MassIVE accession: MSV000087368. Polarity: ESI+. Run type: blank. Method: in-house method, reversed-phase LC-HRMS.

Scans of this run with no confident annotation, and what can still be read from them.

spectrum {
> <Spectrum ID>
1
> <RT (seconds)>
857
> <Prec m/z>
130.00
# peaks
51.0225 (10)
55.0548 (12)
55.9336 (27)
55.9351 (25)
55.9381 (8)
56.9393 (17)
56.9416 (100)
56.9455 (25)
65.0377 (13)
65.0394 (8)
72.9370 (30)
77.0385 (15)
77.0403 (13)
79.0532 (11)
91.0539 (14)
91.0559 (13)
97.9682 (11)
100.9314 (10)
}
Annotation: No confident formula. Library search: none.

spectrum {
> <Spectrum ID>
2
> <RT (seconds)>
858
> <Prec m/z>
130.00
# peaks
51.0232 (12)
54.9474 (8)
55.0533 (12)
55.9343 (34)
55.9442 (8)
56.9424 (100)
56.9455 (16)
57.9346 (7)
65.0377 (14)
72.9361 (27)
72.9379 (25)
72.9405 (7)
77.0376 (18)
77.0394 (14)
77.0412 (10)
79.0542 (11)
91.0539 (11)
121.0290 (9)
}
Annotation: No confident formula. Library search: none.

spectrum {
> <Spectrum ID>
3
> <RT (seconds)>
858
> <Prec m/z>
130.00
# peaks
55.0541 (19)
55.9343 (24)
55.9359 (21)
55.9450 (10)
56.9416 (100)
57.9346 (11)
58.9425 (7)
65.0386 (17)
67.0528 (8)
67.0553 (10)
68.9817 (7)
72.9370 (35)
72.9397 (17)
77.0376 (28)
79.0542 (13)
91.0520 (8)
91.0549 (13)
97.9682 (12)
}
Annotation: Likely inorganic or metal-containing ion.

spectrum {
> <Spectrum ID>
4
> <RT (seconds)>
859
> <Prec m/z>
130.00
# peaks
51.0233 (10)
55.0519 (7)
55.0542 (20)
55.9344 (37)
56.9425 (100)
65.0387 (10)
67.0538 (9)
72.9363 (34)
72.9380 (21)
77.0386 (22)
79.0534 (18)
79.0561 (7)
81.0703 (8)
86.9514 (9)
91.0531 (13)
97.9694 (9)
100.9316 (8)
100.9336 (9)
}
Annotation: No confident formula. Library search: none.

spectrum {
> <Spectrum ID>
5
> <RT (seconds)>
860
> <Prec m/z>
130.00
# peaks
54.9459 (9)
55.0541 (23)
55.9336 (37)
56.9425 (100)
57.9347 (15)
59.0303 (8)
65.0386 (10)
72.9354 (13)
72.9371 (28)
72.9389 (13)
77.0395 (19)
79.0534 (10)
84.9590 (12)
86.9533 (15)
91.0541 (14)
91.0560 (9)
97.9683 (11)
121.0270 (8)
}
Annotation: No confident formula. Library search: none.

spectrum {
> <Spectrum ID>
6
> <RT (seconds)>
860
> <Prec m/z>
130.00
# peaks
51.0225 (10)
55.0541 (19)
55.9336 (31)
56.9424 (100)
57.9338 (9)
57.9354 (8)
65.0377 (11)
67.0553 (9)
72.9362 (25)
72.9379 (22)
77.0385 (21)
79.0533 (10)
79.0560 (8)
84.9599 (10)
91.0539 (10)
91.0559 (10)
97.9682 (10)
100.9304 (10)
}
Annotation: No confident formula. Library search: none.

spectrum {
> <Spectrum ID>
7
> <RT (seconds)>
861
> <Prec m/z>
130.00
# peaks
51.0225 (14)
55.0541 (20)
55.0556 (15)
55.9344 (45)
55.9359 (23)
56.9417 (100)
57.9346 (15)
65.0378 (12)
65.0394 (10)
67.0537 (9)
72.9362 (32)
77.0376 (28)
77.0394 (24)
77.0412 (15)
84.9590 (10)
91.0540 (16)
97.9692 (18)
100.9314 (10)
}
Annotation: No confident formula. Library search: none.

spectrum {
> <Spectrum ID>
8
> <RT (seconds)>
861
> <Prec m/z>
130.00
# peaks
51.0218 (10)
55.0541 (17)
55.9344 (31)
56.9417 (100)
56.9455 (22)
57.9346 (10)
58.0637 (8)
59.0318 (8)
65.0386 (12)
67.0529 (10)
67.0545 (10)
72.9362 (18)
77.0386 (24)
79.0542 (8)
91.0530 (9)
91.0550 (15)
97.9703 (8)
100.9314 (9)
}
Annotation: No confident formula. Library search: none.

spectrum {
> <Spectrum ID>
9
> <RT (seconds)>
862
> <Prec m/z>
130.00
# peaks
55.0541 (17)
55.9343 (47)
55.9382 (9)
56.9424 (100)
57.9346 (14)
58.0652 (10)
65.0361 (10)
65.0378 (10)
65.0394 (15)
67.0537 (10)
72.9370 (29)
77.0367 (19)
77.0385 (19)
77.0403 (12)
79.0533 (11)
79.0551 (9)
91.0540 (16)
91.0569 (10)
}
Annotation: No confident formula. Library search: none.

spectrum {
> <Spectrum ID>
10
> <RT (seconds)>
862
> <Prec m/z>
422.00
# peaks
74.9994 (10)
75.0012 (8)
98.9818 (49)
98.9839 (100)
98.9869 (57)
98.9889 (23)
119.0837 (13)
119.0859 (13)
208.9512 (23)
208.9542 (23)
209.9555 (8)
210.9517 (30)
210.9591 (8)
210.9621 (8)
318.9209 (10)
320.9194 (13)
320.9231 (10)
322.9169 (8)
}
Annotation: Likely inorganic or metal-containing ion. This scan alone may not settle the call.

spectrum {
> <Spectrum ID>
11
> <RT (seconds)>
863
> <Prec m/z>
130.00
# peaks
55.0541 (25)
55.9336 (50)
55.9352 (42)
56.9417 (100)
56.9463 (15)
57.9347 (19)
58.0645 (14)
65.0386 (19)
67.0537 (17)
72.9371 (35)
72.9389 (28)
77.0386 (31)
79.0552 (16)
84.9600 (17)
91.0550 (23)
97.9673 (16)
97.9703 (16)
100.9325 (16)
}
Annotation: No confident formula. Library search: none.

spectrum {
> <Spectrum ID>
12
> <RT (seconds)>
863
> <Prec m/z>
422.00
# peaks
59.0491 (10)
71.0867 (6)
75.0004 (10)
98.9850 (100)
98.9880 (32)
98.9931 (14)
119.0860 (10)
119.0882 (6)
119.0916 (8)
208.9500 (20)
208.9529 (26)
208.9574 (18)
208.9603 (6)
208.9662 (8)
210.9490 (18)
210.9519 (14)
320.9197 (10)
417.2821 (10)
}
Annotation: Likely inorganic or metal-containing ion. This scan alone may not settle the call.

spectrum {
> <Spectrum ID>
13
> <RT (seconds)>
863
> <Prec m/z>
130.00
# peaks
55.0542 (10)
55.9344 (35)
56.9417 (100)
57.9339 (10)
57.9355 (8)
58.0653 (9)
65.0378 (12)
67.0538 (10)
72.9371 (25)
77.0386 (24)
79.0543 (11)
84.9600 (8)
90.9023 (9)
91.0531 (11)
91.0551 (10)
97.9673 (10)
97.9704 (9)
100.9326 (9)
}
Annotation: No confident formula. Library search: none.

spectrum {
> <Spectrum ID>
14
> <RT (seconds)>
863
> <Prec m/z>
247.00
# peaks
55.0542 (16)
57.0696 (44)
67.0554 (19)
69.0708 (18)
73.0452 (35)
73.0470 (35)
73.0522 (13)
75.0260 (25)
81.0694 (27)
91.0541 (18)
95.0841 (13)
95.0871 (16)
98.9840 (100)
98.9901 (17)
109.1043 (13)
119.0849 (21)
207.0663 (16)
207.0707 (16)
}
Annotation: Low-mass fragments fit 91.0541 C7H7+, 55.0542 C4H7+. Often a marker: 91.0541 (benzyl or tropylium); isomers are possible. No confident formula. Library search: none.

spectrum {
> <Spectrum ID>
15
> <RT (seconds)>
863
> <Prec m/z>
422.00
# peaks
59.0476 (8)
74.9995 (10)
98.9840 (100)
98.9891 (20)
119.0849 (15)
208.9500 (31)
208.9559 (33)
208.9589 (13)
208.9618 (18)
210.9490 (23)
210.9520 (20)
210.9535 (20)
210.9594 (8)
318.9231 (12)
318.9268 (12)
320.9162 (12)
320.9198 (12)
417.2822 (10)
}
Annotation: Likely inorganic or metal-containing ion.

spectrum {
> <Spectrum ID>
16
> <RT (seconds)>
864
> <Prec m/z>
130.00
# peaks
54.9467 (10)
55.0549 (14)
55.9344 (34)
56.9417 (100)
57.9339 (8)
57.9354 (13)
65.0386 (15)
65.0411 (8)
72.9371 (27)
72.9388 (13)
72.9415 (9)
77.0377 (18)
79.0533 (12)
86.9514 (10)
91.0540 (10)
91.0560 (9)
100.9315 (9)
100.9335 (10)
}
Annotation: No confident formula. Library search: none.

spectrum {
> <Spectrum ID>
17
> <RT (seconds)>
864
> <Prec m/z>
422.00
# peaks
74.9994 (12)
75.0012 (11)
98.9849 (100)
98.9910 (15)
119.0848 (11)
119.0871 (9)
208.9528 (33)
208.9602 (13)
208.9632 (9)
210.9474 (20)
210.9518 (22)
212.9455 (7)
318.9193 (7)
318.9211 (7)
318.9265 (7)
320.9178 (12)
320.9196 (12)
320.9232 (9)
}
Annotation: Likely inorganic or metal-containing ion.

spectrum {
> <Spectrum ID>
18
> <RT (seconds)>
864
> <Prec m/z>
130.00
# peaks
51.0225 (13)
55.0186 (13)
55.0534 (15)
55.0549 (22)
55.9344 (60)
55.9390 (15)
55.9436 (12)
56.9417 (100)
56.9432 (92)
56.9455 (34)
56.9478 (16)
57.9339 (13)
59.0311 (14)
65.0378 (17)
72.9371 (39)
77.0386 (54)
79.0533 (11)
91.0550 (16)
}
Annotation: No confident formula. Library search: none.

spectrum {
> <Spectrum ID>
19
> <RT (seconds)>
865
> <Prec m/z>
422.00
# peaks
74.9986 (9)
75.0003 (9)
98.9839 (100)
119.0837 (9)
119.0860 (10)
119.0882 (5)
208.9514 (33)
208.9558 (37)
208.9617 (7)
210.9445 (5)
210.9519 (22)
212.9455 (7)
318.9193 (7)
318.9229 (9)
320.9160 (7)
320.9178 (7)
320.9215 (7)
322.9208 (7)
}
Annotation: Likely inorganic or metal-containing ion.

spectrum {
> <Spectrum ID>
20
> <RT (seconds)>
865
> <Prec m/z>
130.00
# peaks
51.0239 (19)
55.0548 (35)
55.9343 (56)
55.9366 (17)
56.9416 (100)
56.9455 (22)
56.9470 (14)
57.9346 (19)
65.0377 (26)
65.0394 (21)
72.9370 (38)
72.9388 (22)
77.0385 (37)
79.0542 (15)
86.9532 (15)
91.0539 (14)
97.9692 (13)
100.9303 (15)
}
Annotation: No confident formula. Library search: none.

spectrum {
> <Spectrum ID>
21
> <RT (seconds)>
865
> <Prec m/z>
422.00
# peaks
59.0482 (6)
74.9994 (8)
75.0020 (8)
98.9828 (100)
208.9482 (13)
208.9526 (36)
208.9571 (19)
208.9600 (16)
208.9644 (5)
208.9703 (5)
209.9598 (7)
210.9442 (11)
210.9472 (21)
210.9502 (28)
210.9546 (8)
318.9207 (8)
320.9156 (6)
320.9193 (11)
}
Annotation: Likely inorganic or metal-containing ion. This scan alone may not settle the call.

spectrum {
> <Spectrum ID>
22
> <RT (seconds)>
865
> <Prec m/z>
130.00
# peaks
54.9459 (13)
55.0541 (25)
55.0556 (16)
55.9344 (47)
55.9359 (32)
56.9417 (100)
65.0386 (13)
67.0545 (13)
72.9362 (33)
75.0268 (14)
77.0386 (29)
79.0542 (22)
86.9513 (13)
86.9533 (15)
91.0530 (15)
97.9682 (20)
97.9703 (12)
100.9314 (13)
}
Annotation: No confident formula. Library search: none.

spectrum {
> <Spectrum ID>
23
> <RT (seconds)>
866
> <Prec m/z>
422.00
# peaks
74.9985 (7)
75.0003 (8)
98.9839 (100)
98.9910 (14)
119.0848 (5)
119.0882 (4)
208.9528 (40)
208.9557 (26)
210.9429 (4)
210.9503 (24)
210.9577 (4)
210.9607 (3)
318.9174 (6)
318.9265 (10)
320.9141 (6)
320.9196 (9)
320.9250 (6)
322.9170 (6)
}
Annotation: Likely inorganic or metal-containing ion.

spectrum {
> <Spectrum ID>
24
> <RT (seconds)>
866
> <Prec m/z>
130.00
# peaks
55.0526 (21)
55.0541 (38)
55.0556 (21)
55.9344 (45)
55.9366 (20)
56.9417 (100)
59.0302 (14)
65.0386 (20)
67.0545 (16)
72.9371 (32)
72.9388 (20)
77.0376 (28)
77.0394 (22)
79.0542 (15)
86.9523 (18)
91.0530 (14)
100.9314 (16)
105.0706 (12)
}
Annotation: No confident formula. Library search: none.

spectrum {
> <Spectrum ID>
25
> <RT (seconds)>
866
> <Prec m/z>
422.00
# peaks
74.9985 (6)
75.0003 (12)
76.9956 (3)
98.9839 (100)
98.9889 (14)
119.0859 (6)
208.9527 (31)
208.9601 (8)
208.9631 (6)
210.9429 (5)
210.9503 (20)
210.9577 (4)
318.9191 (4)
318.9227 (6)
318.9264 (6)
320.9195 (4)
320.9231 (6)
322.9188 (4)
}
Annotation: Likely inorganic or metal-containing ion.
